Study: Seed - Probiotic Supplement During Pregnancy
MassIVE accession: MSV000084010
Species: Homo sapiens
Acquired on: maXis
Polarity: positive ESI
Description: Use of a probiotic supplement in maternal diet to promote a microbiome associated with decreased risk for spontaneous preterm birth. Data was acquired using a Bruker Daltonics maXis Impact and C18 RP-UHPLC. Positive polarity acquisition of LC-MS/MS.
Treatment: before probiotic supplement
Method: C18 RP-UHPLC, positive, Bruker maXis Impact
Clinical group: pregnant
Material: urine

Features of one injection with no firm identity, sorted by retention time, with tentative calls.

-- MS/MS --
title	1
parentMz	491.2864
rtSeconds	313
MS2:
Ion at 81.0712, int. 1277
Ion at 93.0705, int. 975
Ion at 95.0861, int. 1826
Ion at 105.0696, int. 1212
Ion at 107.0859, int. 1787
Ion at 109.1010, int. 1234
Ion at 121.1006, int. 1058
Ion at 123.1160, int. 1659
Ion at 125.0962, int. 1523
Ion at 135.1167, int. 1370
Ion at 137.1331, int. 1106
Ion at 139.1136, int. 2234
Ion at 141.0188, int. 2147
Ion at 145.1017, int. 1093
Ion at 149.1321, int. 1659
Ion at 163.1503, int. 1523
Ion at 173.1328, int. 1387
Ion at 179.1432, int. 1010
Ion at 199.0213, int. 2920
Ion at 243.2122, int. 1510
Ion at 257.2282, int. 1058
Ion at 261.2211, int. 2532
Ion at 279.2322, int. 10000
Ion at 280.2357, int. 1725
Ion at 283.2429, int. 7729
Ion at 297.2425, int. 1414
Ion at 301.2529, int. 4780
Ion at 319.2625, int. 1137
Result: Likely formula C24H42O10 ([M+H]+, ion C24H43O10+). Class: Fatty Acyls. Another ion of the same compound would help confirm this.
Peak formulas, by exact mass: m/z 93.0705 C7H9+ | m/z 95.0861 C7H11+ | m/z 105.0696 C8H9+ | m/z 107.0859 C8H11+ | m/z 109.1010 C8H13+ | m/z 125.0962 C8H13O+ | m/z 135.1167 C10H15+ | m/z 137.1331 C10H17+ | m/z 141.0188 C6H5O4+ | m/z 145.1017 C11H13+ | m/z 149.1321 C11H17+ | m/z 173.1328 C13H17+ | m/z 179.1432 C12H19O+ | m/z 243.2122 C18H27+ | m/z 257.2282 C19H29+ | m/z 261.2211 C18H29O+ | m/z 279.2322 C18H31O2+ | m/z 283.2429 C21H31+ | m/z 297.2425 C18H33O3+ | m/z 301.2529 C21H33O+

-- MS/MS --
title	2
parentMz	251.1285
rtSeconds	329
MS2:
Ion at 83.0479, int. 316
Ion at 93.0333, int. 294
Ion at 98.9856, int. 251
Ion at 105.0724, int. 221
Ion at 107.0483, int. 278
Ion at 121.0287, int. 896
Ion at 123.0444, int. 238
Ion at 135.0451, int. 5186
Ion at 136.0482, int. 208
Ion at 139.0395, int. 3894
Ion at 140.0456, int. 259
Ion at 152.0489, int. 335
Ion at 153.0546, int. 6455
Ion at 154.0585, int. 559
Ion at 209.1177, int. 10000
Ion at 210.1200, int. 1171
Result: Likely formula C14H18O4 ([M+H]+, ion C14H19O4+).
Peak formulas, by exact mass: m/z 121.0287 C7H5O2+ | m/z 135.0451 C8H7O2+ | m/z 139.0395 C7H7O3+ | m/z 153.0546 C8H9O3+ | m/z 209.1177 C12H17O3+

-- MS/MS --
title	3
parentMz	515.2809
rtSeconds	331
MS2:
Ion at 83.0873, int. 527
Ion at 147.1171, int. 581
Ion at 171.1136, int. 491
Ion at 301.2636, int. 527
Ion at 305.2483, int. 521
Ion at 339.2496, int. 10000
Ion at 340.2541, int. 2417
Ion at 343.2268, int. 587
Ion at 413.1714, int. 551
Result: Losses from the precursor: C6H8O6 to 339.2496. Small ions: 147.1171 C11H15+. No confident formula. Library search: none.

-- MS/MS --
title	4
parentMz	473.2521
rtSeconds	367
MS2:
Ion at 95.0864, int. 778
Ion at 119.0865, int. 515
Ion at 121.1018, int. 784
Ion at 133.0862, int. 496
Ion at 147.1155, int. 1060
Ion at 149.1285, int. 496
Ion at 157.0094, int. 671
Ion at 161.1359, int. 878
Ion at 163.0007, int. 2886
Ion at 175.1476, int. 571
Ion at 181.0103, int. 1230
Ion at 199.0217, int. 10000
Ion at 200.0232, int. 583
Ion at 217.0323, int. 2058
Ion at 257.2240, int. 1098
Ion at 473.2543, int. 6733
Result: Likely formula C25H38O7 ([M+Na]+, ion C25H38NaO7+).
Structure candidates for C25H38O7 [M+Na]+, most likely first: 0.50 CC12C=CCC1C1CCC3CC(OC4OC(C(=O)O)C(O)C(O)C4O)CCC3(C)C1CC2 | 0.50 not listed
Peak formulas, by exact mass: m/z 95.0864 C7H11+ | m/z 119.0865 C9H11+ | m/z 121.1018 C9H13+ | m/z 163.0007 C6H4NaO4+ | m/z 199.0217 C6H8NaO6+ | m/z 217.0323 C6H10NaO7+ | m/z 473.2543 precursor

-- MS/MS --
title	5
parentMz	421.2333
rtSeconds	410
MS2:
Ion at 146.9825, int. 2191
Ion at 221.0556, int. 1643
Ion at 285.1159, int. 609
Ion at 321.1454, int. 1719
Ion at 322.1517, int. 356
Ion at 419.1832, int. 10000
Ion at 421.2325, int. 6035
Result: The ion is C18H39NaO7P+.

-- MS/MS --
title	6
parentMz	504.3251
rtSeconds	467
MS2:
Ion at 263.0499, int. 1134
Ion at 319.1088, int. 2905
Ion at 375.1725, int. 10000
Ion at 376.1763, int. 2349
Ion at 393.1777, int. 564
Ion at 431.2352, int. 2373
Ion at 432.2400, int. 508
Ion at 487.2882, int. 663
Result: [M+NH4]+ of C29H43O4P; best candidate, uncertain: CC(C)(C)c1cc2c(c(C(C)(C)C)c1)OP(=O)(O)Oc1c(cc(C(C)(C)C)cc1C(C)(C)C)C2.
Structure candidates for C29H43O4P [M+NH4]+, most likely first: 0.60 CC(C)(C)c1cc2c(c(C(C)(C)C)c1)OP(=O)(O)Oc1c(cc(C(C)(C)C)cc1C(C)(C)C)C2 | 0.40 not listed
Peak formulas, by exact mass: m/z 375.1725 C21H28O4P+ | m/z 431.2352 C25H36O4P+

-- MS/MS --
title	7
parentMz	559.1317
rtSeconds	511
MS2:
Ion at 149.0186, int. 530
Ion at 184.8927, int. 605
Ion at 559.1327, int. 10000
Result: Likely siloxane background ion. This scan alone may not settle the call.

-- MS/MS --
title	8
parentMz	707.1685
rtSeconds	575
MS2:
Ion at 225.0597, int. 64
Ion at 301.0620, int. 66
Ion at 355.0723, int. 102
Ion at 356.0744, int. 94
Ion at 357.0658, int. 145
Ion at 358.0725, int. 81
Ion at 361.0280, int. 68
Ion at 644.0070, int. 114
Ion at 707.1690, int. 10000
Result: Likely siloxane background ion. This scan alone may not settle the call.

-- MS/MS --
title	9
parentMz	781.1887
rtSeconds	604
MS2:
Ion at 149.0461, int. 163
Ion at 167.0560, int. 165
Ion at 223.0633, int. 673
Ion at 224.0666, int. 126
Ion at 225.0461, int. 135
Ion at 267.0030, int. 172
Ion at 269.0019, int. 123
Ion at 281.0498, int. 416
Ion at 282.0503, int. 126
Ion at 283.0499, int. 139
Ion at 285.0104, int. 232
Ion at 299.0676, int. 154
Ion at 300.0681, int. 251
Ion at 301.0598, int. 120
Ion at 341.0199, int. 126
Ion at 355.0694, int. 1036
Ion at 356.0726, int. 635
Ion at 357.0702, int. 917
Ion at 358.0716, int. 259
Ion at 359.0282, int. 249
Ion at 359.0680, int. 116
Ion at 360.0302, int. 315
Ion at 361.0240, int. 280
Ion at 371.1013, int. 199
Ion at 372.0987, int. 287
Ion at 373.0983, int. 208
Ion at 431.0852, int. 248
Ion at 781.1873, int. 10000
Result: Small ions: 149.0461 C6H5N4O+. No confident formula. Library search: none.

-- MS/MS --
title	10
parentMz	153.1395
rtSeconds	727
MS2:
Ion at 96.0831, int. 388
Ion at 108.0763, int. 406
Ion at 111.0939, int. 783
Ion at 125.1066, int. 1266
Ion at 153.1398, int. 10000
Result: Ion formula probably C9H17N2+. This scan alone may not settle the call.

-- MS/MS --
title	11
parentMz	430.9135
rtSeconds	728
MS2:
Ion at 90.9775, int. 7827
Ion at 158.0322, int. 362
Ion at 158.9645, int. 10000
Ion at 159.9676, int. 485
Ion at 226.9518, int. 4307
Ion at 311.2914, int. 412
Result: Likely inorganic or metal-containing ion.

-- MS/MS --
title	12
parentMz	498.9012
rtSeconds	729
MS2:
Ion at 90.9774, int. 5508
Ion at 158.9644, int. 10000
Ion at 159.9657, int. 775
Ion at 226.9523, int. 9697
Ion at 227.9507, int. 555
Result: Probably not a sample metabolite as such: salt cluster ion, C7H3O10F6Na6+.

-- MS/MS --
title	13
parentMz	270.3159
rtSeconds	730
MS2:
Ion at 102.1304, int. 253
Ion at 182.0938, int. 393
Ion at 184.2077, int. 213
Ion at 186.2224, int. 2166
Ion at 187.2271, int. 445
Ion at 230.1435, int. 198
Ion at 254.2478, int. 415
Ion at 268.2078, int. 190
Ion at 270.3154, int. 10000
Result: The ion is C18H40N+. Class: Organonitrogen compounds. This scan alone may not settle the call.
Peak formulas, by exact mass: m/z 186.2224 C12H28N+ | m/z 270.3154 precursor

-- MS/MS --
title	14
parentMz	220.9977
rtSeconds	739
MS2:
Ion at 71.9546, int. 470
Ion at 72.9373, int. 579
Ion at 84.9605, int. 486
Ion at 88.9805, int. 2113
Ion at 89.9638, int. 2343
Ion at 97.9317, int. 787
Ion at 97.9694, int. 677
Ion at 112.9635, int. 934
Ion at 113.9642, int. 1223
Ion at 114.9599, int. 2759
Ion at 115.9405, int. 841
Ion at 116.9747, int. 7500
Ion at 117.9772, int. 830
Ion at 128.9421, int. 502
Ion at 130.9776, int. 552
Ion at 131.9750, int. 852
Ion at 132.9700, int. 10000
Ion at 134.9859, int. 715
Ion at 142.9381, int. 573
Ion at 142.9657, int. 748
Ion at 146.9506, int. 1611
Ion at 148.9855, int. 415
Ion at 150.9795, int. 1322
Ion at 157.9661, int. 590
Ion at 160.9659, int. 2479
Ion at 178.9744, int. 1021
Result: Likely inorganic or metal-containing ion.

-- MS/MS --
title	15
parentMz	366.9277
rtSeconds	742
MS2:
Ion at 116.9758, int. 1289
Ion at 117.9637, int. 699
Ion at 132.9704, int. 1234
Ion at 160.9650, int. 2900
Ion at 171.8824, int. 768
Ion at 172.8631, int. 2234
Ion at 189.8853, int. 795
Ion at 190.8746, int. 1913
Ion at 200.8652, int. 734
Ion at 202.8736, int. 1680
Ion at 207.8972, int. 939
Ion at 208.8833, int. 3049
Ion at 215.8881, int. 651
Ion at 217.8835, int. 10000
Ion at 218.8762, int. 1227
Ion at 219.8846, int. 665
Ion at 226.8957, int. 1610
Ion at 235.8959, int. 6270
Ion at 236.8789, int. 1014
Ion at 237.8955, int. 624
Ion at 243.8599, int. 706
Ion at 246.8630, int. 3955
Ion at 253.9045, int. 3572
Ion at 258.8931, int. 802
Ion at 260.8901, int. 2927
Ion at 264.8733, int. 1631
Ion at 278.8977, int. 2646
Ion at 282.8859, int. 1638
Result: Likely inorganic or metal-containing ion.
